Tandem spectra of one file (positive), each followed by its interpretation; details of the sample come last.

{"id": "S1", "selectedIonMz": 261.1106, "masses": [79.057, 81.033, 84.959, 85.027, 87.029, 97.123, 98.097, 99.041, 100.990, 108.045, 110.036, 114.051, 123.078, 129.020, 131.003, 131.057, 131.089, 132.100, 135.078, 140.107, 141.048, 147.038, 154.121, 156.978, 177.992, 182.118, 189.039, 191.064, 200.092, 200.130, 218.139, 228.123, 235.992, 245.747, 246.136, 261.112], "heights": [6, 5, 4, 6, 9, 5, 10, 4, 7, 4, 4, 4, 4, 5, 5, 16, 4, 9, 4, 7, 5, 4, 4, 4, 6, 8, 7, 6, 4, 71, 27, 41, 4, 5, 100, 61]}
Fragments with one fitting formula: 140.107 C8H14NO+, 98.097 C6H12N+. No confident formula. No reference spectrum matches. Observed at 0.8 min.

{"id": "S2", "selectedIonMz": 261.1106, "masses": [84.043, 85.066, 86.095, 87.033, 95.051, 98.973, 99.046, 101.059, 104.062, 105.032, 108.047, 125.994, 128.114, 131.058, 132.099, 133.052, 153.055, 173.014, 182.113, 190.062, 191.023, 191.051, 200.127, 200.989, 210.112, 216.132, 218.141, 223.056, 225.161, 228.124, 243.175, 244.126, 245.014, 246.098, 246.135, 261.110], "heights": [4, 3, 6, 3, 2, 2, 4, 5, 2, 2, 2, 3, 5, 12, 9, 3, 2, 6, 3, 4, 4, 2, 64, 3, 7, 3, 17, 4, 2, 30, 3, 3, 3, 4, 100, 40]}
Composition C13H18NaO4+; not identified further. This ion alone may not settle the call. Some main peaks are unassigned, so the spectrum may be mixed. Observed at 0.8 min.

{"id": "S3", "selectedIonMz": 343.1538, "masses": [95.050, 103.075, 105.011, 105.034, 106.035, 110.068, 118.102, 123.038, 131.115, 132.098, 139.075, 139.976, 147.035, 152.072, 163.076, 164.081, 164.984, 179.075, 218.912, 224.986, 234.985, 238.962, 240.999, 248.031, 254.953, 313.200, 319.038, 326.015, 326.126, 331.219, 340.711], "heights": [3, 6, 3, 75, 4, 2, 5, 5, 4, 3, 4, 2, 4, 6, 100, 12, 3, 3, 5, 4, 4, 4, 4, 2, 3, 2, 4, 4, 4, 5, 3], "assignment": ["", "C5H11O2+", "", "C7H5O+", "", "", "", "", "", "", "C8H11O2+", "", "", "", "C10H11O2+", "", "", "", "", "", "", "", "", "", "", "", "", "", "", "", ""]}
Tentatively Di(propylene glycol) dibenzoate, CC(COCC(C)OC(=O)c1ccccc1)OC(=O)c1ccccc1 or a related isomer (C20H22O5, [M+H]+). This scan alone may not settle the call. Estimated probability 0.69. Observed at 0.8 min.
Structure candidates for C20H22O5 [M+H]+, most likely first: Di(propylene glycol) dibenzoate, CC(COCC(C)OC(=O)c1ccccc1)OC(=O)c1ccccc1, p=40%; 2-(2-benzoyloxypropoxy)propyl benzoate, CC(COC(=O)c1ccccc1)OCC(C)OC(=O)c1ccccc1, p=20%; 3-(3-benzoyloxypropoxy)propyl benzoate, O=C(OCCCOCCCOC(=O)c1ccccc1)c1ccccc1, p=8%; none of these, p=32%

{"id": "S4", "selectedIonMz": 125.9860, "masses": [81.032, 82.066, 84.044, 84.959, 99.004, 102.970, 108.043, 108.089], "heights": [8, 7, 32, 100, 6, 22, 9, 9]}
Probably not a sample metabolite as such: calcium adduct ion, CaC3H4NO2+. Estimated probability 0.65. Observed at 0.8 min.

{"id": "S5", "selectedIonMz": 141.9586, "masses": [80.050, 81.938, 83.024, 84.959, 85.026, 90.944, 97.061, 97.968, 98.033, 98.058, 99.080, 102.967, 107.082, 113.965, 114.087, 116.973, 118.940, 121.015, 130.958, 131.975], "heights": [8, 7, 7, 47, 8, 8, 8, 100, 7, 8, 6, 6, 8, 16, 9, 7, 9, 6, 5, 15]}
Likely inorganic or metal-containing ion. Estimated probability 0.80. Observed at 0.8 min.

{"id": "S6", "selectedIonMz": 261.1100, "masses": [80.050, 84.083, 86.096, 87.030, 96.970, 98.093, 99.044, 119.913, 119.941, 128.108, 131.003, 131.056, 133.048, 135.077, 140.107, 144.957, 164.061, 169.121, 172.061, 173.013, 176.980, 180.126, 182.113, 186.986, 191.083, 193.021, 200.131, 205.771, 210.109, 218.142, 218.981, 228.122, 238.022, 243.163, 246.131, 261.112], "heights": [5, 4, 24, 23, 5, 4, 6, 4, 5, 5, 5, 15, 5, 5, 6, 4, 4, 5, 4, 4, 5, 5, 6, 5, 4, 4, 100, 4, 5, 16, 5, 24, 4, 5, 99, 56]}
Fragments with one fitting formula: 140.107 C8H14NO+, 99.044 C5H7O2+, 86.096 C5H12N+. Commonly read as 86.096 (leucine or isoleucine immonium), though other structures fit. No confident formula. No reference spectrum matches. Observed at 0.8 min.

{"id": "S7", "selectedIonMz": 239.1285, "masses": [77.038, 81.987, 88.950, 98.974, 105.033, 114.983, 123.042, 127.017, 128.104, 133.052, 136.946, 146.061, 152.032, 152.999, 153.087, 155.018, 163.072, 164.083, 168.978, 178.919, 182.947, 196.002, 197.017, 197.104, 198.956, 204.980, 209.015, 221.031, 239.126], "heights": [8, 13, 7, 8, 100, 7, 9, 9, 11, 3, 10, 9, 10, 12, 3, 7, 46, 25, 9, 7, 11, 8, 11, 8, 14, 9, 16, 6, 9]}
Composition C13H19O4+; not identified further. Some main peaks are unassigned, so the spectrum may be mixed. Observed at 0.8 min.

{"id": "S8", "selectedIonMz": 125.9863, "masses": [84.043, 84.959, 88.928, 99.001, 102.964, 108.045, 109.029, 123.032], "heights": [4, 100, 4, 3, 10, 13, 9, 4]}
Probably not a sample metabolite as such: calcium adduct ion, CaC3H4NO2+. Estimated probability 0.65. Observed at 0.8 min.

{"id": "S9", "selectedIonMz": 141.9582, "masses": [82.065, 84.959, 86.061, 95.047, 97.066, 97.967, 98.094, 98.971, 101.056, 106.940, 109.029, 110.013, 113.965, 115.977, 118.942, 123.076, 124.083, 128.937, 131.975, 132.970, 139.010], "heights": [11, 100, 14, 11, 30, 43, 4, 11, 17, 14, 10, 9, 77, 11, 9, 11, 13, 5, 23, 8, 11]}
Likely inorganic or metal-containing ion. Estimated probability 0.80. Observed at 0.8 min.

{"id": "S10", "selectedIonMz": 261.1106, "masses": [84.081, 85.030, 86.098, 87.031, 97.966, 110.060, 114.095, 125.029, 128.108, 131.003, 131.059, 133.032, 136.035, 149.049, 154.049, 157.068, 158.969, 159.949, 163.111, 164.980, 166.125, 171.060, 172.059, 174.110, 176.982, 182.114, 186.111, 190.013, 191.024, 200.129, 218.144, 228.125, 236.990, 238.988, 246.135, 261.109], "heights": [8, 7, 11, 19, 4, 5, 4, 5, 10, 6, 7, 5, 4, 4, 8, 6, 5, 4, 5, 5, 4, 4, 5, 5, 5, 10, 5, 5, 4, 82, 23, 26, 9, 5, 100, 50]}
Fragments with one fitting formula: 110.060 C6H8NO+, 84.081 C5H10N+. No confident formula. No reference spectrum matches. Observed at 0.8 min.

{"id": "S11", "selectedIonMz": 228.1237, "masses": [77.038, 87.079, 93.071, 95.093, 96.006, 97.965, 98.060, 105.034, 106.038, 109.015, 121.033, 123.048, 124.050, 134.036, 137.028, 139.111, 142.095, 149.061, 150.059, 155.012, 155.108, 157.064, 159.967, 161.994, 167.077, 168.071, 173.140, 177.052, 179.008, 181.083, 181.959, 182.027, 186.110, 193.098, 206.006, 218.092], "heights": [10, 5, 8, 6, 5, 5, 6, 50, 5, 6, 9, 13, 7, 6, 6, 5, 6, 100, 13, 9, 9, 10, 5, 7, 12, 5, 10, 12, 5, 5, 6, 5, 5, 7, 6, 7], "assignment": ["C6H5+", "", "C7H9+", "", "", "", "C5H8NO+", "C7H5O+", "", "", "", "", "", "", "", "C9H15O+ loss of C2H3NO3", "", "C9H9O2+ loss of C2H9NO2", "", "", "", "C11H9O+ loss of H9NO3", "", "", "", "", "", "", "", "", "", "", "", "", "", ""]}
Ion formula probably C11H18NO4+. Estimated probability 0.59. Observed at 0.9 min.

{"id": "S12", "selectedIonMz": 228.1236, "masses": [83.050, 84.079, 96.043, 97.969, 105.032, 109.064, 110.979, 112.950, 113.032, 115.036, 116.964, 123.043, 124.078, 127.111, 134.940, 137.059, 141.959, 142.961, 148.041, 149.061, 150.067, 159.977, 160.971, 163.031, 167.070, 177.058, 178.051, 182.955, 183.070, 191.104, 197.014, 209.152, 211.046, 211.094, 211.130, 228.120], "heights": [6, 4, 6, 5, 24, 6, 4, 4, 10, 6, 4, 11, 4, 7, 4, 4, 4, 6, 8, 100, 22, 5, 5, 5, 24, 5, 4, 3, 3, 5, 5, 3, 4, 10, 4, 7], "assignment": ["", "", "", "", "", "C7H9O+", "", "", "", "", "", "C7H7O2+", "", "", "", "", "", "", "", "C9H9O2+ loss of C2H9NO2", "C9H10O2+•", "", "", "", "C9H11O3+ loss of C2H7NO", "", "", "", "", "", "", "", "", "", "", ""]}
Ion formula probably C11H18NO4+. Estimated probability 0.86. Observed at 0.9 min.

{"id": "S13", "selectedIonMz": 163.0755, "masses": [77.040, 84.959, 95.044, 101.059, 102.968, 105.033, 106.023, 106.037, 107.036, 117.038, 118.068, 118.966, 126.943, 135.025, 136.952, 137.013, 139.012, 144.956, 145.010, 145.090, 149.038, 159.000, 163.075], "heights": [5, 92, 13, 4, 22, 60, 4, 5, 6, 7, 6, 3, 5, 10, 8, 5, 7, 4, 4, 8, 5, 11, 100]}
Composition C10H11O2+; not identified further. Observed at 0.9 min.

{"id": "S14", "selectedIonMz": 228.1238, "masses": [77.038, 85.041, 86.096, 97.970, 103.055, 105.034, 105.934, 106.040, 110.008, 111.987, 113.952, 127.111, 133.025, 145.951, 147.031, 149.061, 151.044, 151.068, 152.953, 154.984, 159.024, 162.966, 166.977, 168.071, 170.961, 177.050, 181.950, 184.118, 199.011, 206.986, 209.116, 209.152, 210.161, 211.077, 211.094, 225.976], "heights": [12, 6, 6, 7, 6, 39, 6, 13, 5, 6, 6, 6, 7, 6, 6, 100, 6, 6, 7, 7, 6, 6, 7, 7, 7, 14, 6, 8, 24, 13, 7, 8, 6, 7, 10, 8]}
Composition C11H18NO4+; not identified further. This scan alone may not settle the call. Observed at 0.9 min.

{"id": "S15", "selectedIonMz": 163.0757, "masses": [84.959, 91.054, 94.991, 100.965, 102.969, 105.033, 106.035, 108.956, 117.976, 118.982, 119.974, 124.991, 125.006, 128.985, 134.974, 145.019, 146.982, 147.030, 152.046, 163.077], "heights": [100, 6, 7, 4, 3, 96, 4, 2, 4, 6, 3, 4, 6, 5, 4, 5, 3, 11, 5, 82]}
Composition C10H11O2+; not identified further. Observed at 0.9 min.

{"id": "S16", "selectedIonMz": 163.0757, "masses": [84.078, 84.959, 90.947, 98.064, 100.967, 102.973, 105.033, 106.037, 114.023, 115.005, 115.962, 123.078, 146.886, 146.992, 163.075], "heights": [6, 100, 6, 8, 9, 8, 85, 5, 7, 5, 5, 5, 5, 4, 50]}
Composition C10H11O2+; not identified further. Observed at 0.9 min.

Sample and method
Source: Homo sapiens
Acquired on: maXis
Preparation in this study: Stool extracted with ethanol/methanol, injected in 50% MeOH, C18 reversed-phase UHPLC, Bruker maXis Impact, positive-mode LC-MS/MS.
Extract: ethanol extraction
Material: stool
Recent antibiotic use: <6 months
Project: CMI - UVA Fecal Metabolomics 10.11.2018
Keywords: CMI, GNPS, Fecal, Metabolomics
